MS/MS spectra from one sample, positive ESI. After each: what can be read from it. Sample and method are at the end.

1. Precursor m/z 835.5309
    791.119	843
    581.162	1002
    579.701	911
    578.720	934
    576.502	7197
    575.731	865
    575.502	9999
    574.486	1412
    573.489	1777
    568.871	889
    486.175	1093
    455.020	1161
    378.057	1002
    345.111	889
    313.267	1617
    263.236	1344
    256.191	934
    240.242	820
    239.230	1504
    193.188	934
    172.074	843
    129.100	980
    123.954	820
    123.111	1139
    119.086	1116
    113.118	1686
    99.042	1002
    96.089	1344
C43H80O13P+; most likely C43H79O13P as [M+H]+. No structure assigned. Estimated probability 0.75. Observed at 9.5 min.

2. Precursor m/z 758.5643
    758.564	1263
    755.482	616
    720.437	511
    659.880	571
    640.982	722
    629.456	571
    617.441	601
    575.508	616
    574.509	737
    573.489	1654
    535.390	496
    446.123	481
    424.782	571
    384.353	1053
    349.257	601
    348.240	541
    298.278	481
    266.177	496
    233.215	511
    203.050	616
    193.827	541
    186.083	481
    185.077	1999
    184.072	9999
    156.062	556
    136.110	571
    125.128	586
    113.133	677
Best ion formula, uncertain: C42H81NO8P+. Estimated probability 0.55. Observed at 11.2 min.

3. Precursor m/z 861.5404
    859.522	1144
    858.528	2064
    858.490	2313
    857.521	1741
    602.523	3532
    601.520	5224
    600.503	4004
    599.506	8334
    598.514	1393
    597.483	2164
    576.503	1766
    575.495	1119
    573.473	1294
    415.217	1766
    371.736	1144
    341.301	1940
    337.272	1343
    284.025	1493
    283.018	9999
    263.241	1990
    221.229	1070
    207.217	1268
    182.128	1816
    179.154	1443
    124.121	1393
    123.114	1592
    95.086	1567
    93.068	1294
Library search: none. Formula: undetermined. Small ions: 95.086 C7H11+. Observed at 11.7 min.

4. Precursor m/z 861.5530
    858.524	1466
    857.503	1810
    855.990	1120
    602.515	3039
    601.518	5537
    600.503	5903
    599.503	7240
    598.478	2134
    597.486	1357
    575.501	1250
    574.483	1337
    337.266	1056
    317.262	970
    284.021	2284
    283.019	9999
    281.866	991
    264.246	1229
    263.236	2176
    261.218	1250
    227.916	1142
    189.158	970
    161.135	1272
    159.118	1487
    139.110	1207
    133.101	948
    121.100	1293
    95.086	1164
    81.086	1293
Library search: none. Formula: undetermined. Small ions: 133.101 C10H13+, 95.086 C7H11+. Observed at 11.8 min.

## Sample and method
MS platform: maXis Impact
Study design: Metabolites of potato tubers were profiled by C18 LC-MS/MS in positive mode. Six potato types with white, red or purple flesh were compared after six processing methods (raw, baked, fried, chipped, microwaved, steamed), with three replicates each.
Sample metadata: method: C18 reversed-phase, positive polarity, maXis Impact; run type: blank
Title: Potato Metabolites - C18-LC-MS/MS - Positive Polarity
